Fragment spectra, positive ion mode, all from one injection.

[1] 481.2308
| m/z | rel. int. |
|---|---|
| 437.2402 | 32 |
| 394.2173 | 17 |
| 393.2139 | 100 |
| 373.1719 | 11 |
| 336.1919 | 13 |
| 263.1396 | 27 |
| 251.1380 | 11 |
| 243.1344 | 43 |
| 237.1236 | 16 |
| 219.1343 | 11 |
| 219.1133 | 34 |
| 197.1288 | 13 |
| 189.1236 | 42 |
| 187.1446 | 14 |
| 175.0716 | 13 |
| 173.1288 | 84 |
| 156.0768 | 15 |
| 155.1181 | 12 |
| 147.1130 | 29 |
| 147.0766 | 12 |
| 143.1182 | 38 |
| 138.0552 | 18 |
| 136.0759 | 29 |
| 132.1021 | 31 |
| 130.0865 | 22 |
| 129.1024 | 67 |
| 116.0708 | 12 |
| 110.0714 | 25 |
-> Precursor loses CO2 to 437.2402. Fragments with one fitting formula: 173.1288 C8H17N2O2+, 156.0768 C6H10N3O2+, 155.1181 C8H15N2O+, 147.1130 C6H15N2O2+, 147.0766 C5H11N2O3+, 143.1182 C7H15N2O+, 138.0552 C7H8NO2+, 136.0759 C8H10NO+, 132.1021 C6H14NO2+, 130.0865 C6H12NO2+, 116.0708 C5H10NO2+, 110.0714 C5H8N3+. Commonly read as 136.0759 (tyrosine immonium), 110.0714 (histidine immonium), though other structures fit. Observed at 38 s.

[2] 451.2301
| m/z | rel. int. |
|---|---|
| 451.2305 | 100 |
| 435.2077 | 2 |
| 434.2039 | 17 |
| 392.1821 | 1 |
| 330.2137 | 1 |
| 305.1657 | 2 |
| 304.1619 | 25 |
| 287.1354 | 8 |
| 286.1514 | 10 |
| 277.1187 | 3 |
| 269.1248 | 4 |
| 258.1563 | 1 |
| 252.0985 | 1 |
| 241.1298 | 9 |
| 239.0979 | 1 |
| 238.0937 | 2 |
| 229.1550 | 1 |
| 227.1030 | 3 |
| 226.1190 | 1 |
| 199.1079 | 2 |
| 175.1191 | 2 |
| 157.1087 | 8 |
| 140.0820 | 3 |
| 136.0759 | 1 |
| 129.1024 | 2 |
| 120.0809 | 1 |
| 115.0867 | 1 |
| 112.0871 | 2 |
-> [M+H]+ of C20H30N6O6; a weak lead is Arg-Glu-Phe, NC(N)=NCCCC(N)C(=O)NC(CCC(=O)O)C(=O)NC(Cc1ccccc1)C(=O)O or something close to it. Estimated probability 0.52. Observed at 39 s.
Chance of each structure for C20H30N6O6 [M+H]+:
Arg-Glu-Phe, NC(N)=NCCCC(N)C(=O)NC(CCC(=O)O)C(=O)NC(Cc1ccccc1)C(=O)O: 0.22
none of these: 0.78
Assigned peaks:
112.0871 C5H10N3+
115.0867 C5H11N2O+
140.0820 C6H10N3O+
157.1087 C6H13N4O+
175.1191 C6H15N4O2+
199.1079 C9H15N2O3+
226.1190 C10H16N3O3+
227.1030 C10H15N2O4+
238.0937 C9H12N5O3+
241.1298 C10H17N4O3+
258.1563 C10H20N5O3+ (C10H11NO3 lost)
269.1248 C11H17N4O4+ (C9H14N2O2 lost)
277.1187 C14H17N2O4+ (C6H14N4O2 lost)
286.1514 C11H20N5O4+ (C9H11NO2 lost)
287.1354 C11H19N4O5+ (C9H12N2O lost)
304.1619 C11H22N5O5+ (C9H9NO lost)
392.1821 C19H26N3O6+ (CH5N3 lost)
434.2039 C20H28N5O6+ (NH3 lost)
451.2305 C20H31N6O6+ precursor

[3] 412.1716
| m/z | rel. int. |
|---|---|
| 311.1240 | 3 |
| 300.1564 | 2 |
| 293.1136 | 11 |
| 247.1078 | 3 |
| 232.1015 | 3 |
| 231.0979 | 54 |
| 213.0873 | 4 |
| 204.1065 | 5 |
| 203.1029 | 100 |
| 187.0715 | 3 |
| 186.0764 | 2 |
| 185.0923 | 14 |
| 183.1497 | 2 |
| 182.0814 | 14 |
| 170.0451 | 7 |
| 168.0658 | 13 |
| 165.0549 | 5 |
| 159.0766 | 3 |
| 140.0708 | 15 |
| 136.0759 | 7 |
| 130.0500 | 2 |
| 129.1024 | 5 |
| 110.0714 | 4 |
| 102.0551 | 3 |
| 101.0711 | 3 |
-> [M+H]+ of C18H25N3O8; a weak lead is Thr-Glu-Tyr, CC(O)C(N)C(=O)NC(CCC(=O)O)C(=O)NC(Cc1ccc(O)cc1)C(=O)O or something close to it. Estimated probability 0.52. Observed at 39 s.
Chance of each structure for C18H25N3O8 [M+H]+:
Thr-Glu-Tyr, CC(O)C(N)C(=O)NC(CCC(=O)O)C(=O)NC(Cc1ccc(O)cc1)C(=O)O: 0.25
none of these: 0.75
Assigned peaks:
136.0759 C8H10NO+
140.0708 C7H10NO2+
165.0549 C9H9O3+
168.0658 C8H10NO3+
170.0451 C7H8NO4+
182.0814 C9H12NO3+
185.0923 C8H13N2O3+
203.1029 C8H15N2O4+
213.0873 C9H13N2O4+ (C9H13NO4 lost)
231.0979 C9H15N2O5+ (C9H11NO3 lost)
293.1136 C14H17N2O5+ (C4H9NO3 lost)

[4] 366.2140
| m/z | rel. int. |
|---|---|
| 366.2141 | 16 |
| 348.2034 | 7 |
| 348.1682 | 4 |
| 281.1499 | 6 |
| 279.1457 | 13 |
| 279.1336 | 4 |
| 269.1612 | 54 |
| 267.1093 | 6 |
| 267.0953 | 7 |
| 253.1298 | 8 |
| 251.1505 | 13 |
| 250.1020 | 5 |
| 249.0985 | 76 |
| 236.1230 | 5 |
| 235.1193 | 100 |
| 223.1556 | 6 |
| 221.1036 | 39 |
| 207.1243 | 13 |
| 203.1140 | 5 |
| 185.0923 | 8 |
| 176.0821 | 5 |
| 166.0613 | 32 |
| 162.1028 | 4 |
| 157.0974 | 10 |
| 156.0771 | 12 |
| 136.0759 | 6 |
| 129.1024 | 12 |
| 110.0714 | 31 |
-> [M+H]+ of C17H27N5O4; a weak lead is CCC(C)C(NC(=O)C(Cc1cnc[nH]1)NC(=O)C1CCCN1)C(=O)O or something close to it. Estimated probability 0.51. Observed at 39 s.
Chance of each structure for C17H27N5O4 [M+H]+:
CC(C)CC(NC(=O)C(Cc1cnc[nH]1)NC(=O)C1CCCN1)C(=O)O: 0.11
CCC(C)C(NC(=O)C(Cc1cnc[nH]1)NC(=O)C1CCCN1)C(=O)O: 0.06
none of these: 0.83
Assigned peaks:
110.0714 C5H8N3+
136.0759 C8H10NO+
156.0771 C6H10N3O2+
157.0974 C7H13N2O2+
162.1028 C9H12N3+
166.0613 C7H8N3O2+
176.0821 C9H10N3O+ (C8H18N2O3 lost)
185.0923 C8H13N2O3+ (C9H15N3O lost)
203.1140 C7H15N4O3+ (C10H13NO lost)
207.1243 C10H15N4O+ (C7H13NO3 lost)
221.1036 C10H13N4O2+ (C7H15NO2 lost)
223.1556 C11H19N4O+ (C6H9NO3 lost)
235.1193 C11H15N4O2+ (C6H13NO2 lost)
249.0985 C11H13N4O3+ (C6H15NO lost)
251.1505 C12H19N4O2+ (C5H9NO2 lost)
253.1298 C11H17N4O3+ (C6H11NO lost)
267.1093 C11H15N4O4+ (C6H13N lost)
269.1612 C12H21N4O3+ (C5H7NO lost)
279.1336 C14H19N2O4+ (C3H9N3 lost)
279.1457 C13H19N4O3+ (C4H9NO lost)
281.1499 C14H21N2O4+ (C3H7N3 lost)
348.2034 C17H26N5O3+ (H2O lost)
366.2141 C17H28N5O4+ precursor

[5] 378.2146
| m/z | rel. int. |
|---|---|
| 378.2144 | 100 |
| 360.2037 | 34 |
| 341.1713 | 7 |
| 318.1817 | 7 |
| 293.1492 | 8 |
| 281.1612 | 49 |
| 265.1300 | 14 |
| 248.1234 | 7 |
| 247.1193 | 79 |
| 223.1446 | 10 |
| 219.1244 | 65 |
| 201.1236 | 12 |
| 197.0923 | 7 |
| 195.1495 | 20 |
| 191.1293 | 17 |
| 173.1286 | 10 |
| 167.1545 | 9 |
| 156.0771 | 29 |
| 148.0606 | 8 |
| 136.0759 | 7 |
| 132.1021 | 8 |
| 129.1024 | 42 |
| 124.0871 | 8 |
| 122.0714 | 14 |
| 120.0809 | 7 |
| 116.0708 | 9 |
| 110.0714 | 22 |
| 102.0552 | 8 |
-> Tentative composition C18H28N5O4+. Estimated probability 0.89. Observed at 40 s.
Assigned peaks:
102.0552 C4H8NO2+
110.0714 C5H8N3+
116.0708 C5H10NO2+
122.0714 C6H8N3+
124.0871 C6H10N3+
132.1021 C6H14NO2+
136.0759 C8H10NO+
148.0606 C5H10NO4+
156.0771 C6H10N3O2+
167.1545 C10H19N2+
173.1286 C8H17N2O2+
191.1293 C10H15N4+ (C8H13NO4 lost)
195.1495 C11H19N2O+ (C7H9N3O3 lost)
197.0923 C9H13N2O3+ (C9H15N3O lost)
201.1236 C9H17N2O3+ (C9H11N3O lost)
219.1244 C11H15N4O+ (C7H13NO3 lost)
223.1446 C12H19N2O2+ (C6H9N3O2 lost)
247.1193 C12H15N4O2+ (C6H13NO2 lost)
265.1300 C12H17N4O3+ (C6H11NO lost)
281.1612 C13H21N4O3+ (C5H7NO lost)
293.1492 C15H21N2O4+ (C3H7N3 lost)
318.1817 C17H24N3O3+ (CH4N2O lost)
360.2037 C18H26N5O3+ (H2O lost)
378.2144 C18H28N5O4+ precursor

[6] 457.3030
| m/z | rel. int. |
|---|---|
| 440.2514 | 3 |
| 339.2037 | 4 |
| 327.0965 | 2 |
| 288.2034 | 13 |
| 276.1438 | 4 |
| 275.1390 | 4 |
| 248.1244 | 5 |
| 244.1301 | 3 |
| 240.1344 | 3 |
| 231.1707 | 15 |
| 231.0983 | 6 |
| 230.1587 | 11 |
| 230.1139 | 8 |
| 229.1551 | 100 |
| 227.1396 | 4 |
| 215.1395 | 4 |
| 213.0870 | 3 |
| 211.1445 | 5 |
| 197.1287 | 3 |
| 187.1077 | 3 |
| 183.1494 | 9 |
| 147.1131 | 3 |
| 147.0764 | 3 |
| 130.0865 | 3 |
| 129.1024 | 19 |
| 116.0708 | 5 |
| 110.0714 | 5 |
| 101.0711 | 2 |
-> Tentative composition C22H41N4O6+. Estimated probability 0.72. Observed at 40 s.
Assigned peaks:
110.0714 C5H8N3+
116.0708 C5H10NO2+
183.1494 C10H19N2O+
211.1445 C11H19N2O2+
215.1395 C10H19N2O3+
229.1551 C11H21N2O3+
230.1139 C9H16N3O4+
231.0983 C9H15N2O5+
231.1707 C11H23N2O3+
248.1244 C9H18N3O5+

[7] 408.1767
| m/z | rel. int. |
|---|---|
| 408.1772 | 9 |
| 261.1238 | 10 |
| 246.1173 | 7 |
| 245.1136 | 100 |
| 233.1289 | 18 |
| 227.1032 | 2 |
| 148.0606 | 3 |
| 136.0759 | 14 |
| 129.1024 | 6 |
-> [M+H]+ of C19H25N3O7; probably Tyr-Pro-Glu, NC(Cc1ccc(O)cc1)C(=O)N1CCCC1C(=O)NC(CCC(=O)O)C(=O)O or a near isomer. Likely class: Polypeptides. Estimated probability 0.76. Observed at 41 s.
Chance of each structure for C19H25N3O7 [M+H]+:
Tyr-Pro-Glu, NC(Cc1ccc(O)cc1)C(=O)N1CCCC1C(=O)NC(CCC(=O)O)C(=O)O: 0.76
none of these: 0.24
Assigned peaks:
136.0759 C8H10NO+
233.1289 C13H17N2O2+ (C6H9NO5 lost)
245.1136 C10H17N2O5+ (C9H9NO2 lost)
261.1238 C14H17N2O3+ (C5H9NO4 lost)
408.1772 C19H26N3O7+ precursor

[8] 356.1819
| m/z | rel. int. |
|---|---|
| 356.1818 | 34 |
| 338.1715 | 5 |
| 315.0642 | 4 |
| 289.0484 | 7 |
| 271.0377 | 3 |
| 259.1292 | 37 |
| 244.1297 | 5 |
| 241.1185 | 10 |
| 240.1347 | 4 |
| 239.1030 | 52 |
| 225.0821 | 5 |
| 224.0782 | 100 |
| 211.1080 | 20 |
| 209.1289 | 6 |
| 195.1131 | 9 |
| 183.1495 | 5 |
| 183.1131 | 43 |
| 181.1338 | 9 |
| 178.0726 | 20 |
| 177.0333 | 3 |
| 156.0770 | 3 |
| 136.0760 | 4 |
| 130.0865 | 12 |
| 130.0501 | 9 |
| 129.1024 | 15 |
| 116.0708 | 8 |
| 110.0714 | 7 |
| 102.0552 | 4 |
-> Likely formula C16H25N3O6 ([M+H]+, ion C16H26N3O6+). Estimated probability 0.98. Observed at 42 s.
Assigned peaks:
102.0552 C4H8NO2+
110.0714 C5H8N3+
116.0708 C5H10NO2+
130.0501 C5H8NO3+
130.0865 C6H12NO2+
136.0760 C8H10NO+
181.1338 C10H17N2O+ (C6H9NO5 lost)
183.1131 C9H15N2O2+ (C7H11NO4 lost)
183.1495 C10H19N2O+ (C6H7NO5 lost)
195.1131 C10H15N2O2+ (C6H11NO4 lost)
209.1289 C11H17N2O2+ (C5H9NO4 lost)
211.1080 C10H15N2O3+ (C6H11NO3 lost)
239.1030 C11H15N2O4+ (C5H11NO2 lost)
241.1185 C11H17N2O4+ (C5H9NO2 lost)
244.1297 C10H18N3O4+ (C6H8O2 lost)
259.1292 C11H19N2O5+ (C5H7NO lost)
338.1715 C16H24N3O5+ (H2O lost)
356.1818 C16H26N3O6+ precursor

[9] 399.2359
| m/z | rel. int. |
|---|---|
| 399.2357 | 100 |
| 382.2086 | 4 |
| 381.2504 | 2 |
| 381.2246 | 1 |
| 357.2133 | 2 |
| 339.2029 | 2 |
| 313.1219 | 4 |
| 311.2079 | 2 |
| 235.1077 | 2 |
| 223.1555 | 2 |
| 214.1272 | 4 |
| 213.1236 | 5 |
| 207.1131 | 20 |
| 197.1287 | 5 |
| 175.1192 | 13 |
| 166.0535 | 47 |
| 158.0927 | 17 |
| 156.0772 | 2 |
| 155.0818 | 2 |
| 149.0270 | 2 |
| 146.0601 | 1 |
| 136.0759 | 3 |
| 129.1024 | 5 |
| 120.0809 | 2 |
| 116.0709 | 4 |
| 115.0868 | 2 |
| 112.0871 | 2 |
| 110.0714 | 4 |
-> Likely formula C17H30N6O5 ([M+H]+, ion C17H31N6O5+). A better scan would help confirm this. Estimated probability 0.89. Observed at 43 s.
Assigned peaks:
110.0714 C5H8N3+
112.0871 C5H10N3+
115.0868 C5H11N2O+
116.0709 C5H10NO2+
136.0759 C8H10NO+
156.0772 C6H10N3O2+
158.0927 C6H12N3O2+
166.0535 C11H6N2+•
175.1192 C6H15N4O2+
197.1287 C10H17N2O2+
207.1131 C11H15N2O2+ (C6H16N4O3 lost)
213.1236 C10H17N2O3+ (C7H14N4O2 lost)
223.1555 C11H19N4O+ (C6H12N2O4 lost)
235.1077 C12H15N2O3+ (C5H16N4O2 lost)
311.2079 C15H27N4O3+ (C2H4N2O2 lost)
339.2029 C16H27N4O4+ (CH4N2O lost)
357.2133 C16H29N4O5+ (CH2N2 lost)
382.2086 C17H28N5O5+ (NH3 lost)
399.2357 C17H31N6O5+ precursor

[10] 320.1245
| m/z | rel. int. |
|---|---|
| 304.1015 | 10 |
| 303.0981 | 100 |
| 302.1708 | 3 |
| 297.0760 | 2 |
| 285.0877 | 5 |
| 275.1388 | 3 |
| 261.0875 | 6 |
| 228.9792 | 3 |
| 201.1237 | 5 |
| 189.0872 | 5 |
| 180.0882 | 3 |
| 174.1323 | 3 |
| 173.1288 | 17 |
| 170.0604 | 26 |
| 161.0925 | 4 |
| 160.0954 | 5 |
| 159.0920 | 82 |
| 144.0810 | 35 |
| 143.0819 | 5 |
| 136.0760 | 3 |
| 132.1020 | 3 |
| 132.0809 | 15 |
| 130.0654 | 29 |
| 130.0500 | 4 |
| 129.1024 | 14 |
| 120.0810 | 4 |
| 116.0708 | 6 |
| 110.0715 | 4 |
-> [M+H]+ of C15H17N3O5; a weak lead is Tryptophyl-Aspartate, NC(Cc1c[nH]c2ccccc12)C(=O)NC(CC(=O)O)C(=O)O or something close to it. Likely class: Carboxylic acids and derivatives. Estimated probability 0.68. Observed at 49 s.
Chance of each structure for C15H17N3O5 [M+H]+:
Tryptophyl-Aspartate, NC(Cc1c[nH]c2ccccc12)C(=O)NC(CC(=O)O)C(=O)O: 0.68
none of these: 0.32
Assigned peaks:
110.0715 C5H8N3+
116.0708 C5H10NO2+
130.0500 C5H8NO3+ (C10H10N2O2 lost)
130.0654 C9H8N+ (C6H10N2O5 lost)
132.0809 C9H10N+ (C6H8N2O5 lost)
143.0819 C6H11N2O2+ (C9H7NO3 lost)
144.0810 C10H10N+ (C5H8N2O5 lost)
159.0920 C10H11N2+ (C5H7NO5 lost)
161.0925 C6H13N2O3+ (C9H5NO2 lost)
170.0604 C11H8NO+ (C4H10N2O4 lost)
189.0872 C7H13N2O4+ (C8H5NO lost)
261.0875 C13H13N2O4+ (C2H5NO lost)
285.0877 C15H13N2O4+ (H2O + NH3 lost)
303.0981 C15H15N2O5+ (NH3 lost)

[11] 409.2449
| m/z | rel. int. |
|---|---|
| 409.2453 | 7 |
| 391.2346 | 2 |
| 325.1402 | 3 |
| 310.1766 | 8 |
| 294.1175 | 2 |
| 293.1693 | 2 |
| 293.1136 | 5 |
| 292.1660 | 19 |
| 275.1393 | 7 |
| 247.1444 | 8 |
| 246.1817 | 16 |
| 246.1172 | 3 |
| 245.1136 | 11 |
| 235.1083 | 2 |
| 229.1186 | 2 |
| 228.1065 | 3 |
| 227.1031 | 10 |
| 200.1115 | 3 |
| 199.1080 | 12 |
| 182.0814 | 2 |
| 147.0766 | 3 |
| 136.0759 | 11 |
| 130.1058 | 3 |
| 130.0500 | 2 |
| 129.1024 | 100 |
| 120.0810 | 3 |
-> [M+H]+ of C20H32N4O5; a weak lead is Tyr-Lys-Val, CC(C)C(NC(=O)C(CCCCN)NC(=O)C(N)Cc1ccc(O)cc1)C(=O)O or something close to it. Estimated probability 0.53. Observed at 49 s.
Chance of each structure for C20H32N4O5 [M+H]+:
Tyr-Lys-Val, CC(C)C(NC(=O)C(CCCCN)NC(=O)C(N)Cc1ccc(O)cc1)C(=O)O: 0.53
none of these: 0.47
Assigned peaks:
136.0759 C8H10NO+
199.1080 C9H15N2O3+
227.1031 C10H15N2O4+ (C10H18N2O lost)
245.1136 C10H17N2O5+ (C10H16N2 lost)
246.1817 C11H24N3O3+ (C9H9NO2 lost)
247.1444 C14H19N2O2+ (C6H14N2O3 lost)
275.1393 C15H19N2O3+ (C5H14N2O2 lost)
292.1660 C15H22N3O3+ (C5H11NO2 lost)
293.1136 C14H17N2O5+ (C6H16N2 lost)
310.1766 C15H24N3O4+ (C5H9NO lost)
409.2453 C20H33N4O5+ precursor

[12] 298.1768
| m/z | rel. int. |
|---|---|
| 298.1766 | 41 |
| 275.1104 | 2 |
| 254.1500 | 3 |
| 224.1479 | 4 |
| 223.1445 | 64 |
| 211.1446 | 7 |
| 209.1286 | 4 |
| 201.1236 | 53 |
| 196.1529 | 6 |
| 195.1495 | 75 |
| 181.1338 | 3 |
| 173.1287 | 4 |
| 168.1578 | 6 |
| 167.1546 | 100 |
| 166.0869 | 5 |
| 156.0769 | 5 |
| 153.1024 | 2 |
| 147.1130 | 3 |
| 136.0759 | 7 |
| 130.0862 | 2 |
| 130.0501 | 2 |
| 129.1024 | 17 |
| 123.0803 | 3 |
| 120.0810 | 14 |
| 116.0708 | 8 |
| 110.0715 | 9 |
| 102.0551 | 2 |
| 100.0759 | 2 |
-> Tentative composition C14H24N3O4+. Estimated probability 0.52. Observed at 50 s.
Assigned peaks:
110.0715 C5H8N3+ (C9H16O4 lost)
116.0708 C5H10NO2+ (C9H14N2O2 lost)
136.0759 C8H10NO+ (C6H14N2O3 lost)
156.0769 C6H10N3O2+ (C8H14O2 lost)
166.0869 C9H12NO2+ (C5H12N2O2 lost)
167.1546 C10H19N2+ (C4H5NO4 lost)
173.1287 C8H17N2O2+ (C6H7NO2 lost)
195.1495 C11H19N2O+ (C3H5NO3 lost)
201.1236 C9H17N2O3+ (C5H7NO lost)
209.1286 C11H17N2O2+ (C3H7NO2 lost)
211.1446 C11H19N2O2+ (C3H5NO2 lost)
223.1445 C12H19N2O2+ (C2H5NO2 lost)
298.1766 C14H24N3O4+ precursor

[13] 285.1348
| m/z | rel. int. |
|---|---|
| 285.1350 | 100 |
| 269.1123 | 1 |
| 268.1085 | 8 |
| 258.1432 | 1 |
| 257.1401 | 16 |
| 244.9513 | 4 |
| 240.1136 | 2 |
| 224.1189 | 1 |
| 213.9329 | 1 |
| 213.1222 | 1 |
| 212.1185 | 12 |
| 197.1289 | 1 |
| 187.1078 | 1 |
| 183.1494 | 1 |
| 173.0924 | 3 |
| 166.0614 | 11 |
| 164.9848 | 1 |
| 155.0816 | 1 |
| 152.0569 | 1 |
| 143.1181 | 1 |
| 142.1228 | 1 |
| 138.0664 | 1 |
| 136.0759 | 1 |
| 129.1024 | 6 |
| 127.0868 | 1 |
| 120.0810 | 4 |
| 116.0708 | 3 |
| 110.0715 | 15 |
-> [M+H]+ of C15H16N4O2; a weak lead is CYCLO(-HIS-PHE), O=C1NC(Cc2cnc[nH]2)C(=O)NC1Cc1ccccc1 or something close to it. Likely class: Carboxylic acids and derivatives. Estimated probability 0.64. Observed at 51 s.
Chance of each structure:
CYCLO(-HIS-PHE), O=C1NC(Cc2cnc[nH]2)C(=O)NC1Cc1ccccc1 as [M+H]+: 0.64
Phe-his, NC(Cc1ccccc1)C(=O)NC(Cc1cnc[nH]1)C(=O)O as [M+H-H2O]+: 0.07
none of these: 0.29
Assigned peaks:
110.0715 C5H8N3+ (C10H9NO2 lost)
116.0708 C5H10NO2+ (C10H7N3 lost)
127.0868 C6H11N2O+ (C9H6N2O lost)
136.0759 C8H10NO+ (C7H7N3O lost)
138.0664 C6H8N3O+ (C9H9NO lost)
166.0614 C7H8N3O2+ (C8H9N lost)
212.1185 C13H14N3+ (C2H3NO2 lost)
224.1189 C14H14N3+ (CH3NO2 lost)
240.1136 C14H14N3O+ (CH3NO lost)
257.1401 C14H17N4O+ (CO lost)
268.1085 C15H14N3O2+ (NH3 lost)
285.1350 C15H17N4O2+ precursor

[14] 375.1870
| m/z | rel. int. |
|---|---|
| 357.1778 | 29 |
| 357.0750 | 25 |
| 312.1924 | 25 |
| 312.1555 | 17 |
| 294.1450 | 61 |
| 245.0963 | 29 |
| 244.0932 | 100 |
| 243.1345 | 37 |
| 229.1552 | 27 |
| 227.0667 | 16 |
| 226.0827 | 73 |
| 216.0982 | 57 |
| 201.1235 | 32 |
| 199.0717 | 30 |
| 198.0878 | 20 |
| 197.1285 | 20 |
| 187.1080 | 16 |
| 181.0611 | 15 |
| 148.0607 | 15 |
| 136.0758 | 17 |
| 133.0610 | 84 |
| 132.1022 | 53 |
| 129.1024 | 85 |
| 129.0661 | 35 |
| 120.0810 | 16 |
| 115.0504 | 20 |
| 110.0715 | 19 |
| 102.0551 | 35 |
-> [M+H]+ of C15H26N4O7; a weak lead is Glu-Asn-Ile, CCC(C)C(NC(=O)C(CC(N)=O)NC(=O)C(N)CCC(=O)O)C(=O)O or something close to it. Estimated probability 0.51. Observed at 53 s.
Assigned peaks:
102.0551 C4H8NO2+
110.0715 C5H8N3+
115.0504 C4H7N2O2+
129.0661 C5H9N2O2+
132.1022 C6H14NO2+
133.0610 C4H9N2O3+
136.0758 C8H10NO+
148.0607 C5H10NO4+
181.0611 C8H9N2O3+ (C7H18N2O4 lost)
187.1080 C8H15N2O3+ (C7H12N2O4 lost)
197.1285 C10H17N2O2+ (C5H10N2O5 lost)
198.0878 C8H12N3O3+ (C7H15NO4 lost)
199.0717 C8H11N2O4+ (C7H16N2O3 lost)
201.1235 C9H17N2O3+ (C6H10N2O4 lost)
216.0982 C8H14N3O4+ (C7H13NO3 lost)
226.0827 C9H12N3O4+ (C6H15NO3 lost)
227.0667 C9H11N2O5+ (C6H16N2O2 lost)
229.1552 C11H21N2O3+ (C4H6N2O4 lost)
243.1345 C11H19N2O4+ (C4H8N2O3 lost)
244.0932 C9H14N3O5+ (C6H13NO2 lost)
294.1450 C14H20N3O4+ (CH7NO3 lost)
312.1555 C14H22N3O5+ (CH5NO2 lost)
357.1778 C15H25N4O6+ (H2O lost)

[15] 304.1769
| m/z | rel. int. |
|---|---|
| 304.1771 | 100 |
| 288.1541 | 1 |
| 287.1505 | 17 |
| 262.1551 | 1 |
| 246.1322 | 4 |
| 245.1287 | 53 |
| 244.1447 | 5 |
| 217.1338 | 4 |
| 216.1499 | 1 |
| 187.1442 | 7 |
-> [M+H]+ of C15H21N5O2; a weak lead is N=C(N)NCCCC1NC(=O)C(Cc2ccccc2)NC1=O or something close to it. Likely class: Carboxylic acids and derivatives. Estimated probability 0.65. Observed at 54 s.
Chance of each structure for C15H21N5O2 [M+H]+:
N=C(N)NCCCC1NC(=O)C(Cc2ccccc2)NC1=O: 0.65
none of these: 0.35
Assigned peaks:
187.1442 C9H19N2O2+ (C6H3N3 lost)
217.1338 C13H17N2O+ (C2H5N3O lost)
244.1447 C14H18N3O+ (CH4N2O lost)
245.1287 C14H17N2O2+ (CH5N3 lost)
287.1505 C15H19N4O2+ (NH3 lost)
304.1771 C15H22N5O2+ precursor

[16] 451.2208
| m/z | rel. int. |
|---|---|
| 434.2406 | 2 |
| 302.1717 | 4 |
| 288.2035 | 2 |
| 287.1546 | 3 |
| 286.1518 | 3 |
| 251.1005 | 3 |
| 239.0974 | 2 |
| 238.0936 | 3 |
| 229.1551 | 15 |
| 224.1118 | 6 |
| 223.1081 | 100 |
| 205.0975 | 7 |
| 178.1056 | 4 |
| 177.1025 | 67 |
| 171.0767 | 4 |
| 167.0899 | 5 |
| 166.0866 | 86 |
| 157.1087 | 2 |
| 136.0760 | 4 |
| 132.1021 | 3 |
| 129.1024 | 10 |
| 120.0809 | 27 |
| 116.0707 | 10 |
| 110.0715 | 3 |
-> Fragments with one fitting formula: 116.0707 C5H10NO2+. Observed at 57 s.

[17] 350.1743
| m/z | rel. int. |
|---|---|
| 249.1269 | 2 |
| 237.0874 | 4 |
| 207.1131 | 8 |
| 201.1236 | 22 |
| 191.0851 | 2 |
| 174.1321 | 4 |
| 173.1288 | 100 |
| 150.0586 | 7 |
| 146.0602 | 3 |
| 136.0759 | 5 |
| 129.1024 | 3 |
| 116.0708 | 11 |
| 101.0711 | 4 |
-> Likely formula C14H27N3O5S ([M+H]+, ion C14H28N3O5S+). Likely class: Carboxylic acids and derivatives. Estimated probability 0.87. Observed at 57 s.
Chance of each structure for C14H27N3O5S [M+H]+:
Thr-Val-Met, CSCCC(NC(=O)C(NC(=O)C(N)C(C)O)C(C)C)C(=O)O: 0.15
none of these: 0.85
Assigned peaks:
101.0711 C4H9N2O+
116.0708 C5H10NO2+
136.0759 C8H10NO+
150.0586 C5H12NO2S+
173.1288 C8H17N2O2+ (C6H11NO3S lost)
201.1236 C9H17N2O3+ (C5H11NO2S lost)
207.1131 C11H15N2O2+ (C3H13NO3S lost)

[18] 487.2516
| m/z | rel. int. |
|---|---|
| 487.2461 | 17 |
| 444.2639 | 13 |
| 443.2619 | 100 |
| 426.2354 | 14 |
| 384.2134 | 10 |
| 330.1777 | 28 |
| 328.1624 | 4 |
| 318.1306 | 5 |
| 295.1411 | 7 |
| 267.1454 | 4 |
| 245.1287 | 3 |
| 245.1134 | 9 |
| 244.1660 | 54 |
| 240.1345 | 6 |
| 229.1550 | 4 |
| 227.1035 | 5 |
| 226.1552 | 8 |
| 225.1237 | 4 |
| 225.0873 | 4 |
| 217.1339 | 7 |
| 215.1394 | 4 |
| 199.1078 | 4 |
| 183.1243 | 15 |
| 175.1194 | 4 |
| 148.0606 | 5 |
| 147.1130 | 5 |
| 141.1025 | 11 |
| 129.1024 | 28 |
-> Precursor loses CO2 to 443.2619. Fragments with one fitting formula: 147.1130 C6H15N2O2+, 141.1025 C7H13N2O+. Observed at 58 s.

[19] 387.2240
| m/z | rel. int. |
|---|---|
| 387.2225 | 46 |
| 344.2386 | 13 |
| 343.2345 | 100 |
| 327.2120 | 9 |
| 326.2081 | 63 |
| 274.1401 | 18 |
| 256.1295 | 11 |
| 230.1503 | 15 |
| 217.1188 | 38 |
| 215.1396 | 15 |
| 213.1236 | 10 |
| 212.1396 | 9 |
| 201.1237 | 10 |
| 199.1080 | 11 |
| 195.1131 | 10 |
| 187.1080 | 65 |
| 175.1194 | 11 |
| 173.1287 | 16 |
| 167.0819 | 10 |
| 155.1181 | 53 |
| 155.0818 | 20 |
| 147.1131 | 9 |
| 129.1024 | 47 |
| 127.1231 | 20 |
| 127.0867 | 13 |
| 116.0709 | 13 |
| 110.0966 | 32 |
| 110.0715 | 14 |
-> Likely formula C17H30N4O6 ([M+H]+, ion C17H31N4O6+). Estimated probability 0.90. Observed at 58 s.
Assigned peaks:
110.0715 C5H8N3+
110.0966 C7H12N+
116.0709 C5H10NO2+
127.0867 C6H11N2O+
127.1231 C7H15N2+
147.1131 C6H15N2O2+
155.0818 C7H11N2O2+
155.1181 C8H15N2O+
167.0819 C8H11N2O2+
173.1287 C8H17N2O2+
175.1194 C6H15N4O2+
187.1080 C8H15N2O3+
195.1131 C10H15N2O2+ (C7H16N2O4 lost)
199.1080 C9H15N2O3+ (C8H16N2O3 lost)
201.1237 C9H17N2O3+ (C8H14N2O3 lost)
212.1396 C10H18N3O2+ (C7H13NO4 lost)
213.1236 C10H17N2O3+ (C7H14N2O3 lost)
215.1396 C10H19N2O3+ (C7H12N2O3 lost)
217.1188 C9H17N2O4+ (C8H14N2O2 lost)
230.1503 C10H20N3O3+ (C7H11NO3 lost)
256.1295 C11H18N3O4+ (C6H13NO2 lost)
274.1401 C11H20N3O5+ (C6H11NO lost)
326.2081 C16H28N3O4+ (CH3NO2 lost)
343.2345 C16H31N4O4+ (CO2 lost)
387.2225 C17H31N4O6+ precursor

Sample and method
Species: Pseudomonas sp. GV071
Acquired on: Q Exactive
Run details: method: C18 reverse phase, positive mode, Q Exactive; strain: Pseudomonas sp. GV071; extract: methanol-water (1:1); material: culture supernatant; medium: R2A
Dataset: Populus trees 153 microbial isolates
